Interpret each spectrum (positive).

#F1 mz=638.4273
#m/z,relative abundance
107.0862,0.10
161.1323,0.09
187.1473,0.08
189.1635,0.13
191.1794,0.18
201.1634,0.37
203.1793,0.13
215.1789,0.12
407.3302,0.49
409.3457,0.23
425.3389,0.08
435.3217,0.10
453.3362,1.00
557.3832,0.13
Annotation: Tentative composition C35H60NO9+. Much of the strong signal is not assigned to this ion. RT 6.3 min.

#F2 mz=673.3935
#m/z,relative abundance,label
75.0252,0.02,
82.9217,0.03,
89.9905,0.02,
193.1105,0.03,
208.1773,0.02,
325.0519,0.02,C12H14NaO9+
347.8235,0.02,
422.8526,0.03,
449.3392,0.10,C29H46NaO2+
511.3394,0.24,C30H48NaO5+
549.9821,0.03,
670.3940,0.03,
673.3913,1.00,precursor
Annotation: Tentative composition C36H58NaO10+. Confidence 0.64. RT 6.3 min.

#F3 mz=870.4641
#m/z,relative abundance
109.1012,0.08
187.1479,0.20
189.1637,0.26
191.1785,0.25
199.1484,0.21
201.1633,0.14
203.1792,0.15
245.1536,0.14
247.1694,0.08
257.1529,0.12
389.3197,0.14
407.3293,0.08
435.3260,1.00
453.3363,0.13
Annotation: Fragments with one fitting formula: 109.1012 C8H13+. No formula scored well. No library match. RT 6.6 min.

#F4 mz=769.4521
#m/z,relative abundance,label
121.1014,0.06,C9H13+
135.1166,0.06,C10H15+
149.1323,0.05,C11H17+
167.0703,1.00,C9H11O3+
241.1951,0.11,C18H25+
297.2209,0.06,C21H29O+
343.2263,0.07,C22H31O3+
415.3348,0.05,C31H43+
429.2245,0.05,
433.3474,0.27,C31H45O+
451.3568,0.09,C31H47O2+
479.3517,0.51,C32H47O3+
497.3632,0.10,C32H49O4+
583.3992,0.05,C36H55O6+
Annotation: Tentative composition C44H65O11+. Confidence 0.64. RT 6.7 min.

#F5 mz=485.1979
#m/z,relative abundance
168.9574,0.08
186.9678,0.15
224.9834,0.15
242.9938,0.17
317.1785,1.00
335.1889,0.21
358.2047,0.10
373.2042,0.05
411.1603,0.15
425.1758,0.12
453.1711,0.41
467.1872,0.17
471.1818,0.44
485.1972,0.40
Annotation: Precursor loses H2O to 467.1872, CH4O to 453.1711, C2H4O2 to 425.1758. No formula scored well. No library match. RT 8.5 min.

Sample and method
Organism: Sanguisorba minor
Mass spectrometer: Orbitrap Fusion
Material: leaf
Setting: botanical garden, adult live plants
Dataset: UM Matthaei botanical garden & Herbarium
